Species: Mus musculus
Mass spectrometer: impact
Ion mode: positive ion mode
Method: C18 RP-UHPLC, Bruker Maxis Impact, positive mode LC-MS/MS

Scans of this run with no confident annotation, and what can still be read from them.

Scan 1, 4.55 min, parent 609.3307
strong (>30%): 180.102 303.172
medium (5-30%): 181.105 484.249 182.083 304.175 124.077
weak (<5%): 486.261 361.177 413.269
Likely formula C33H44N4O7 ([M+H]+, ion C33H45N4O7+).
Peak formulas, by exact mass: 486.261 C26H36N3O6+ loss of C7H9NO | 361.177 C19H25N2O5+ | 303.172 C17H23N2O3+ | 182.083 C9H12NO3+ | 180.102 C10H14NO2+
Structure candidates for C33H44N4O7 [M+H]+, most likely first: 0.30 CCC1=C(C)C(Cc2[nH]c(Cc3[nH]c(CC4NC(=O)C(C)=C4CCO)c(C)c3CCC(=O)O)c(CCC(=O)O)c2C)NC1=O | 0.04 CC=C1C(=O)NC(Cc2[nH]c(Cc3[nH]c(=CC4NC(=O)C(C)C4CC)c(=CO)c3CCC(=O)O)c(CCC(=O)O)c2C)C1C | 0.04 CCC1C(=O)NC(Cc2[nH]c(Cc3[nH]c(C=C4NC(=O)C(C)C4CC)c(C)c3CCC(=O)O)c(CCC(=O)O)c2C)C1=CO | 0.62 not listed

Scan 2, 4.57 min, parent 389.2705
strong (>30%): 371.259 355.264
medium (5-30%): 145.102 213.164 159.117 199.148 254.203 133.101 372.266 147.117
Tentatively 2b-Hydroxycholate, CC(CCC(=O)O)C1CCC2C3C(O)CC4CC(O)C(O)CC4(C)C3CC(O)C12C or a related isomer (C24H40O6, [M+H-2H2O]+).
Peak formulas, by exact mass: 371.259 C24H35O3+ loss of H2O | 254.203 C19H26+• | 213.164 C16H21+ loss of C8H16O4 | 199.148 C15H19+ loss of C9H18O4 | 159.117 C12H15+ | 147.117 C11H15+ | 145.102 C11H13+ | 133.101 C10H13+

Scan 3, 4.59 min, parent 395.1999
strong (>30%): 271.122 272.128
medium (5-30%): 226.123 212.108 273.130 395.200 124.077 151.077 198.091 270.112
Best ion formula, uncertain: C23H32KO3+. Another ion of the same compound would help confirm this. Some main peaks are unassigned, so the spectrum may be mixed.

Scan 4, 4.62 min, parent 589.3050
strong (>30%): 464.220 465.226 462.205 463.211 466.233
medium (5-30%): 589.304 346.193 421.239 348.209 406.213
Likely formula C33H40N4O6 ([M+H]+, ion C33H41N4O6+).
Peak formulas, by exact mass: 589.304 C33H41N4O6+ (precursor) | 466.233 C26H32N3O5+ loss of C7H9NO | 465.226 C28H33O6+ loss of C5H8N4 | 463.211 C28H31O6+ loss of C5H10N4 | 406.213 C24H28N3O3+ loss of C9H13NO3 | 348.209 C22H26N3O+ | 346.193 C22H24N3O+
Structure candidates for C33H40N4O6 [M+H]+, most likely first: 0.13 CC=C1C(=CC2=NC(=Cc3[nH]c(CC4NC(=O)C(CC)=C4C)c(C)c3CCC(=O)O)C(CCC(=O)O)=C2C)NC(=O)C1C (in silico) | 0.87 not listed

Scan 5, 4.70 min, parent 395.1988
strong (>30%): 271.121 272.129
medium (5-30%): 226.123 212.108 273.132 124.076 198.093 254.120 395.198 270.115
Best ion formula, uncertain: C23H27N2O4+.
Peak formulas, by exact mass: 395.198 C23H27N2O4+ (precursor) | 272.129 C16H18NO3+ loss of C7H9NO | 271.121 C16H17NO3+• | 270.115 C16H16NO3+ loss of C7H11NO | 254.120 C16H16NO2+ loss of C7H11NO2 | 226.123 C15H16NO+ loss of C8H11NO3 | 212.108 C14H14NO+ loss of C9H13NO3 | 198.093 C13H12NO+ loss of C10H15NO3 | 124.076 C7H10NO+

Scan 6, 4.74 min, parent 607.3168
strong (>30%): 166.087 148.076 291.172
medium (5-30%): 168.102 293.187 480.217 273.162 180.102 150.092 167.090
Best ion formula, uncertain: C33H43N4O7+.
Peak formulas, by exact mass: 293.187 C16H25N2O3+ | 291.172 C16H23N2O3+ | 273.162 C16H21N2O2+ | 180.102 C10H14NO2+ | 168.102 C9H14NO2+ | 166.087 C9H12NO2+ | 150.092 C9H12NO+ | 148.076 C9H10NO+

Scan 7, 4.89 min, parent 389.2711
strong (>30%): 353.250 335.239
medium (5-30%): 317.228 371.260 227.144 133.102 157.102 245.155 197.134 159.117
Likely 7-Ketodeoxycholic acid, CC(CCC(=O)O)C1CCC2C3C(=O)CC4CC(O)CCC4(C)C3CC(O)C12C (C24H38O5, [M+H-H2O]+). Class: Steroids and steroid derivatives.
Peak formulas, by exact mass: 371.260 C24H35O3+ loss of H2O | 353.250 C24H33O2+ loss of 2 H2O | 335.239 C24H31O+ loss of 3 H2O | 317.228 C24H29+ loss of H8O4 | 245.155 C16H21O2+ loss of C8H16O2 | 227.144 C16H19O+ loss of C8H18O3 | 197.134 C15H17+ loss of C9H20O4 | 159.117 C12H15+ | 157.102 C12H13+ | 133.102 C10H13+
Structure candidates, most likely first: 0.74 7-Ketodeoxycholic acid, CC(CCC(=O)O)C1CCC2C3C(=O)CC4CC(O)CCC4(C)C3CC(O)C12C as [M+H-H2O]+ | 0.04 9(11),(5beta)-Cholenic acid-3alpha-ol-12-one, CC(CCC(=O)O)C1CCC2C3CCC4CC(O)CCC4(C)C3=CC(=O)C12C as [M+H]+ | 0.22 not listed

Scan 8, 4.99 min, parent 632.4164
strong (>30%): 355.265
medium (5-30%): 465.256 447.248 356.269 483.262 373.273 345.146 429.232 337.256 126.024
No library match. Formula: undetermined.

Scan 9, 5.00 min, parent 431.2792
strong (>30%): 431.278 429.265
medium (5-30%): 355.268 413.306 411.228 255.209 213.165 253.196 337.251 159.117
Ion formula C24H40NaO5+; adduct and structure open.

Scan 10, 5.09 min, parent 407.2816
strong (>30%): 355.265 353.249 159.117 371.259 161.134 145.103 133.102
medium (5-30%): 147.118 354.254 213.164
Ion formula C24H39O5+; adduct and structure open.
Peak formulas, by exact mass: 371.259 C24H35O3+ loss of 2 H2O | 353.249 C24H33O2+ loss of 3 H2O | 213.164 C16H21+ loss of C8H18O5 | 161.134 C12H17+ | 159.117 C12H15+ | 147.118 C11H15+ | 145.103 C11H13+ | 133.102 C10H13+

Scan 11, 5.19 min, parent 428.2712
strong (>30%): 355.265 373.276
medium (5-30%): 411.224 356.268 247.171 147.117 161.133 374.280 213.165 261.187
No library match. Formula: undetermined. Small ions: 161.133 C12H17+, 147.117 C11H15+.

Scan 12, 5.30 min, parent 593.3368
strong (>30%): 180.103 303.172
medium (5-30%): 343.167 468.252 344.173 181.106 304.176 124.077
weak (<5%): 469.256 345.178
[M+H]+ of C33H44N4O6; best candidate, uncertain: Urobilinogen, CCC1=C(C)C(Cc2[nH]c(Cc3[nH]c(CC4NC(=O)C(C)=C4CC)c(C)c3CCC(=O)O)c(CCC(=O)O)c2C)NC1=O.
Peak formulas, by exact mass: 344.173 C19H24N2O4+• | 343.167 C19H23N2O4+ | 303.172 C17H23N2O3+ | 180.103 C10H14NO2+ | 124.077 C7H10NO+
Structure candidates for C33H44N4O6 [M+H]+, most likely first: 0.69 Urobilinogen, CCC1=C(C)C(Cc2[nH]c(Cc3[nH]c(CC4NC(=O)C(C)=C4CC)c(C)c3CCC(=O)O)c(CCC(=O)O)c2C)NC1=O | 0.06 CCC1=C(C)C(Cc2[nH]c(Cc3[nH]c(CC4NC(=O)C(CC)=C4C)c(C)c3CCC(=O)O)c(CCC(=O)O)c2C)NC1=O | 0.25 not listed

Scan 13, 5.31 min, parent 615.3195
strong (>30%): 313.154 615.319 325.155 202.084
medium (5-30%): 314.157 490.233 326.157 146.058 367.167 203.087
Likely Urobilinogen, CCC1=C(C)C(Cc2[nH]c(Cc3[nH]c(CC4NC(=O)C(C)=C4CC)c(C)c3CCC(=O)O)c(CCC(=O)O)c2C)NC1=O (C33H44N4O6, [M+Na]+).
Peak formulas, by exact mass: 615.319 C33H44N4NaO6+ (precursor) | 146.058 C7H9NNaO+
Structure candidates for C33H44N4O6 [M+Na]+, most likely first: 0.71 Urobilinogen, CCC1=C(C)C(Cc2[nH]c(Cc3[nH]c(CC4NC(=O)C(C)=C4CC)c(C)c3CCC(=O)O)c(CCC(=O)O)c2C)NC1=O | 0.08 CCC1=C(C)C(Cc2[nH]c(Cc3[nH]c(CC4NC(=O)C(CC)=C4C)c(C)c3CCC(=O)O)c(CCC(=O)O)c2C)NC1=O | 0.21 not listed

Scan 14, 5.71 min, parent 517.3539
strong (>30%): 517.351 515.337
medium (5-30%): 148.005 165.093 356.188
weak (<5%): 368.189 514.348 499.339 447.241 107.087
Best ion formula, uncertain: C29H50NaO6+.

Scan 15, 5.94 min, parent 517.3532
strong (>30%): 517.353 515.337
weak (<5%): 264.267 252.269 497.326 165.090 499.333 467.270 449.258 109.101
Best ion formula, uncertain: C29H50NaO6+.
